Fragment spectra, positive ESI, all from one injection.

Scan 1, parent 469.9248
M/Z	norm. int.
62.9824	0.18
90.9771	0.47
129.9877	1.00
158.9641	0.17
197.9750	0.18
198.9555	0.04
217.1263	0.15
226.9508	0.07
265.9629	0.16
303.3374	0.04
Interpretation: Likely inorganic or metal-containing ion. (p = 0.80). Retention time: 13.8 min.

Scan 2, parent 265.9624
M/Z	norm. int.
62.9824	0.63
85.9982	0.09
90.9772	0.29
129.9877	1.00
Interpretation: Likely inorganic or metal-containing ion. (p = 0.80). Retention time: 13.8 min.

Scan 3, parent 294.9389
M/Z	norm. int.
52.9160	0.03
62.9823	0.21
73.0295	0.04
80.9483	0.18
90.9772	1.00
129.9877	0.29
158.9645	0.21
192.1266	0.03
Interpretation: Likely inorganic or metal-containing ion. (p = 0.80). Retention time: 13.8 min.

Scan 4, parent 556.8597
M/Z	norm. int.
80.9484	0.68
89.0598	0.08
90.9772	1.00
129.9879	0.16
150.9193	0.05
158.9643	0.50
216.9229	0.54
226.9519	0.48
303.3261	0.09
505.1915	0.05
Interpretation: Likely inorganic or metal-containing ion. (p = 0.80). Retention time: 13.9 min.

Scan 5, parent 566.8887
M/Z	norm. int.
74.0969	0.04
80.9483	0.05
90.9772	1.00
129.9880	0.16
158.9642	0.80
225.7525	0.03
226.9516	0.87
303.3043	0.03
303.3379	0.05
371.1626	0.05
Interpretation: Likely inorganic or metal-containing ion. (p = 0.80). Retention time: 13.9 min.

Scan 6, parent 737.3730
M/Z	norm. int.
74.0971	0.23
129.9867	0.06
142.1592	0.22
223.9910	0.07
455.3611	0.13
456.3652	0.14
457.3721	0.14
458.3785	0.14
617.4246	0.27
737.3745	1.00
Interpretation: Fragments with one fitting formula: 142.1592 C9H20N+, 74.0971 C4H12N+. Retention time: 13.9 min.

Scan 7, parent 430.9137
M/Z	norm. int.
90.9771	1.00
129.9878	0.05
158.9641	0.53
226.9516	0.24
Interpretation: Reads as salt cluster ion (C6H6O12Na7+). (p = 0.84). Retention time: 13.9 min.

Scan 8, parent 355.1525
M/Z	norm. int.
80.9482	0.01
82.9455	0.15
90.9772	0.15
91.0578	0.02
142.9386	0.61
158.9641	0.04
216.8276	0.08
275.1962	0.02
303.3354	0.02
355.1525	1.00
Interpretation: Likely siloxane background ion. This scan alone may not settle the call. (p = 0.93). Retention time: 13.9 min.

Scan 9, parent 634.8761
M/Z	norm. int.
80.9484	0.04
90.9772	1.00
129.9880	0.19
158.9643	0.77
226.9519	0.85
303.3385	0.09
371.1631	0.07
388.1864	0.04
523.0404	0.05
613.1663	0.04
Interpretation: Likely inorganic or metal-containing ion. (p = 0.80). Retention time: 13.9 min.

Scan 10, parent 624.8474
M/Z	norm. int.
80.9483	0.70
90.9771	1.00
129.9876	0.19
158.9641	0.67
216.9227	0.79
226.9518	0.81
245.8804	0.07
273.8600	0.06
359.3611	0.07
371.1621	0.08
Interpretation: Likely inorganic or metal-containing ion. (p = 0.80). Retention time: 13.9 min.

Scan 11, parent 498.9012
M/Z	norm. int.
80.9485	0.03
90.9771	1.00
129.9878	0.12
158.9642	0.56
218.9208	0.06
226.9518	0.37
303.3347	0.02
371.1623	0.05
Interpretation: Reads as salt cluster ion (C7H3O10F6Na6+). (p = 0.96). Retention time: 13.9 min.

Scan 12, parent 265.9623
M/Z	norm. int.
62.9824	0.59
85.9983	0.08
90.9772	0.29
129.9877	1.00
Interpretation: Likely inorganic or metal-containing ion. (p = 0.80). Retention time: 13.9 min.

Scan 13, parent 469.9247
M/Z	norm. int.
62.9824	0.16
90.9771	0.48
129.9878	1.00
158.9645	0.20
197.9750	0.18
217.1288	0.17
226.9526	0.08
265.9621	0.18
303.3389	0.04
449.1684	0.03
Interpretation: Likely inorganic or metal-containing ion. (p = 0.80). Retention time: 13.9 min.

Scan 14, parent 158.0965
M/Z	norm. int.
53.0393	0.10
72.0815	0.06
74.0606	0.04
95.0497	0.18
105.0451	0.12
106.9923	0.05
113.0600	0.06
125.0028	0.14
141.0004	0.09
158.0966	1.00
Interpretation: Not annotated. Retention time: 14.0 min.

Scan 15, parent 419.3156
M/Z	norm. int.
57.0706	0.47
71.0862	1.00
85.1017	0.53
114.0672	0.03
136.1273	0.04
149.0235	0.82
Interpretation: C26H43O4+; most likely C26H42O4 as [M+H]+. No structure assigned. Likely class: Benzene and substituted derivatives. (p = 0.98). Retention time: 14.1 min.
Peak formulas, by exact mass: 57.0706: C4H9+ | 71.0862: C5H11+ | 85.1017: C6H13+ | 149.0235: C8H5O3+
Possible structures for C26H42O4 [M+H]+ (probability): 30% Diisononyl phthalate, CC(C)CCCCCCOC(=O)c1ccccc1C(=O)OCCCCCCC(C)C | 5% Bis(3,5,5-trimethylhexyl) phthalate, CC(CCOC(=O)c1ccccc1C(=O)OCCC(C)CC(C)(C)C)CC(C)(C)C | 3% bis(2,4-dimethylheptyl) benzene-1,2-dicarboxylate, CCCC(C)CC(C)COC(=O)c1ccccc1C(=O)OCC(C)CC(C)CCC | 62% not listed

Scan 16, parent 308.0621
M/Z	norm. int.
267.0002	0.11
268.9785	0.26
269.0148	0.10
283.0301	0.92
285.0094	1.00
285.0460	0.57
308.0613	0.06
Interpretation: Likely metal adduct ion. (p = 0.62). Retention time: 14.1 min.

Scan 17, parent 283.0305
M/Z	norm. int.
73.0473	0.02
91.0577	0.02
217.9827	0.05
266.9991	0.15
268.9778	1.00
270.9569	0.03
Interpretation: Likely inorganic or metal-containing ion. (p = 0.80). Retention time: 14.1 min.

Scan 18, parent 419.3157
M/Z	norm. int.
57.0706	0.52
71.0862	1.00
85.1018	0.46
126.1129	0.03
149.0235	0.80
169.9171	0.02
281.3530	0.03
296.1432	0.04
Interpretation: C26H43O4+; most likely C26H42O4 as [M+H]+. No structure assigned. (p = 0.98). Retention time: 14.2 min.
Peak formulas, by exact mass: 57.0706: C4H9+ | 71.0862: C5H11+ | 85.1018: C6H13+ | 149.0235: C8H5O3+
Possible structures for C26H42O4 [M+H]+ (probability): 30% Diisononyl phthalate, CC(C)CCCCCCOC(=O)c1ccccc1C(=O)OCCCCCCC(C)C | 5% Bis(3,5,5-trimethylhexyl) phthalate, CC(CCOC(=O)c1ccccc1C(=O)OCCC(C)CC(C)(C)C)CC(C)(C)C | 3% bis(2,4-dimethylheptyl) benzene-1,2-dicarboxylate, CCCC(C)CC(C)COC(=O)c1ccccc1C(=O)OCC(C)CC(C)CCC | 62% not listed

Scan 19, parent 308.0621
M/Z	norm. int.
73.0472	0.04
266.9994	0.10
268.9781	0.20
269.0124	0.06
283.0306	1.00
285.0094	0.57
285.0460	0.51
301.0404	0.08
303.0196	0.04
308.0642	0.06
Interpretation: Likely metal adduct ion. (p = 0.62). Retention time: 14.2 min.

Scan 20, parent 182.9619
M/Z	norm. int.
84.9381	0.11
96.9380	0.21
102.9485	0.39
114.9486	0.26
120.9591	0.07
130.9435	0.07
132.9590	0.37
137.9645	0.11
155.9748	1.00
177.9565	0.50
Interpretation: Likely inorganic or metal-containing ion. (p = 0.80). Retention time: 14.2 min.

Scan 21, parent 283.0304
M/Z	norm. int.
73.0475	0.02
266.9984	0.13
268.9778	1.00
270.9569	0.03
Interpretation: Likely inorganic or metal-containing ion. (p = 0.80). Retention time: 14.2 min.

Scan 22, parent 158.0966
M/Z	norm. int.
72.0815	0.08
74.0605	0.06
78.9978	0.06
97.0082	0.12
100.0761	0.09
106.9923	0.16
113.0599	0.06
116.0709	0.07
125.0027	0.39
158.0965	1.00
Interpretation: Not annotated. Retention time: 14.2 min.

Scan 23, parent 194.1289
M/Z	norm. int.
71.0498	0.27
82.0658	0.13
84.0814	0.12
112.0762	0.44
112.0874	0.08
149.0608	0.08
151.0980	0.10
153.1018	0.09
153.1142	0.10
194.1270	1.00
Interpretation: Fragments with one fitting formula: 153.1142 C7H13N4+, 151.0980 C7H11N4+, 112.0874 C5H10N3+, 112.0762 C6H10NO+, 84.0814 C5H10N+, 82.0658 C5H8N+, 71.0498 C4H7O+. Possible markers: 84.0814 (lysine or pipecolate immonium). Ranked ion formulas (unconfirmed): C10H16N3O+ (49% of fragment height). Retention time: 14.2 min.

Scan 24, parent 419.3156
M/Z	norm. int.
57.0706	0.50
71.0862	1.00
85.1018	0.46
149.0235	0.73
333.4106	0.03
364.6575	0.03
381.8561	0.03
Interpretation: C26H43O4+; most likely C26H42O4 as [M+H]+. No structure assigned. Likely class: Benzene and substituted derivatives. (p = 0.98). Retention time: 14.3 min.
Peak formulas, by exact mass: 57.0706: C4H9+ | 71.0862: C5H11+ | 85.1018: C6H13+ | 149.0235: C8H5O3+
Possible structures for C26H42O4 [M+H]+ (probability): 30% Diisononyl phthalate, CC(C)CCCCCCOC(=O)c1ccccc1C(=O)OCCCCCCC(C)C | 5% Bis(3,5,5-trimethylhexyl) phthalate, CC(CCOC(=O)c1ccccc1C(=O)OCCC(C)CC(C)(C)C)CC(C)(C)C | 3% bis(2,4-dimethylheptyl) benzene-1,2-dicarboxylate, CCCC(C)CC(C)COC(=O)c1ccccc1C(=O)OCC(C)CC(C)CCC | 62% not listed

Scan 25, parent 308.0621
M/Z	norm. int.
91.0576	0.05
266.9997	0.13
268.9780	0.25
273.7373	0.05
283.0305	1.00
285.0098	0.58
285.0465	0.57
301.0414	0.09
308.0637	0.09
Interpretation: Likely metal adduct ion. (p = 0.62). Retention time: 14.3 min.

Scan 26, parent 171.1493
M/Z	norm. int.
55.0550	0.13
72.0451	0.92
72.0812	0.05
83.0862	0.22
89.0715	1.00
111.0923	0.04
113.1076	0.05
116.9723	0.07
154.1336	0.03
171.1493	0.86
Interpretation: C9H19N2O+; most likely C9H18N2O as [M+H]+. No structure assigned. (p = 0.90). Retention time: 14.3 min.
Peak formulas, by exact mass: 55.0550: C4H7+ | 72.0451: C3H6NO+ loss of C6H13N | 72.0812: C4H10N+ loss of C5H9NO | 83.0862: C6H11+ loss of C3H8N2O | 89.0715: C3H9N2O+ loss of C6H10 | 113.1076: C6H13N2+ loss of C3H6O | 171.1493: C9H19N2O+ (precursor)
Possible structures for C9H18N2O [M+H]+ (probability): 14% 3-Cyclohexyl-1,1-dimethylurea, CN(C)C(=O)NC1CCCCC1 | 86% not listed

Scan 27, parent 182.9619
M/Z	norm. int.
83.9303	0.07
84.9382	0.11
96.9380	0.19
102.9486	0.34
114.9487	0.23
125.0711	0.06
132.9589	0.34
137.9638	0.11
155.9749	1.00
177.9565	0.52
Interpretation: Likely inorganic or metal-containing ion. (p = 0.80). Retention time: 14.3 min.

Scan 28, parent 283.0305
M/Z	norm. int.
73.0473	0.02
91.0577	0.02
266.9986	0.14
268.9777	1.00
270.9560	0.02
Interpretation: Likely inorganic or metal-containing ion. (p = 0.80). Retention time: 14.3 min.

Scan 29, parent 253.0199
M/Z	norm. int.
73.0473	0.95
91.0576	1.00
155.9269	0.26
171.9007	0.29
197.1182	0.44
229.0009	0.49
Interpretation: Reads as iron adduct ion (FeC7H17O4S+). (p = 0.92). Retention time: 14.3 min.

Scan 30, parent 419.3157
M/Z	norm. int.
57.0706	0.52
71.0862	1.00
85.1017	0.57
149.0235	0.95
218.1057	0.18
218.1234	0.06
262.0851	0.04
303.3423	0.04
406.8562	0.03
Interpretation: C26H43O4+; most likely C26H42O4 as [M+H]+. No structure assigned. Likely class: Benzene and substituted derivatives. (p = 0.97). Retention time: 14.4 min.
Peak formulas, by exact mass: 57.0706: C4H9+ | 71.0862: C5H11+ | 85.1017: C6H13+ | 149.0235: C8H5O3+
Possible structures for C26H42O4 [M+H]+ (probability): 30% Diisononyl phthalate, CC(C)CCCCCCOC(=O)c1ccccc1C(=O)OCCCCCCC(C)C | 5% Bis(3,5,5-trimethylhexyl) phthalate, CC(CCOC(=O)c1ccccc1C(=O)OCCC(C)CC(C)(C)C)CC(C)(C)C | 3% bis(2,4-dimethylheptyl) benzene-1,2-dicarboxylate, CCCC(C)CC(C)COC(=O)c1ccccc1C(=O)OCC(C)CC(C)CCC | 62% not listed

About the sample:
Source given for the study: environmental samples
Acquired on: Q Exactive HF
Preparation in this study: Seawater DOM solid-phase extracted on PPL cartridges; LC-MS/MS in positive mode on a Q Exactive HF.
Extract: PPL solid-phase extraction
Setting: incubation experiment E1
Method: LC-MS/MS positive mode, Q Exactive HF
Material: seawater dissolved organic matter
Project: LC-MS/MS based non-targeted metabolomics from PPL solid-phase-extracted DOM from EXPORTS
Tags: DOM, LC-MS/MS
Accession: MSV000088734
